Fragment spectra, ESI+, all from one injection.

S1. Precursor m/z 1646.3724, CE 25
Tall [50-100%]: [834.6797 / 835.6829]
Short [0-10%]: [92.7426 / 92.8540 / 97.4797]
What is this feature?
The ion is C96H186N2NaO16+. This ion alone may not settle the call. Much of the strong signal is not assigned to this ion. It comes off at 785 s.

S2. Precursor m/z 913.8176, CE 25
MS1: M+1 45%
Tall [50-100%]: [102.1282 [C6H16N+]]
Medium [10-50%]: [264.2689 [C18H34N+] / 846.5868]
Short [0-10%]: [167.0679 [C4H11N2O5+] / 183.8065 / 296.1026 / 335.6805 / 377.2175 [C18H33O8+]]
Identity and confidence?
Likely formula C54H105NO8 ([M+NH4]+, ion C54H109N2O8+). A better scan would help confirm this. It comes off at 785 s.

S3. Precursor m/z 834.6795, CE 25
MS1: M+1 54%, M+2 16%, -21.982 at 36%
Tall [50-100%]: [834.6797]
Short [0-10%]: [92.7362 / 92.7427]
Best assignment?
The ion is C48H93NNaO8+. This ion alone may not settle the call. It comes off at 786 s.

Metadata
Organism: Homo sapiens
Acquired on: Thermo Q Exactive Orbitrap
Sample: blank injection
Genotype: control shRNA (shNC)
Strain: RCC4
Method: positive ion mode
Medium: DMEM with 10% fetal bovine serum
Material: renal cancer cells
Extract: methanol-chloroform lipid extraction
Data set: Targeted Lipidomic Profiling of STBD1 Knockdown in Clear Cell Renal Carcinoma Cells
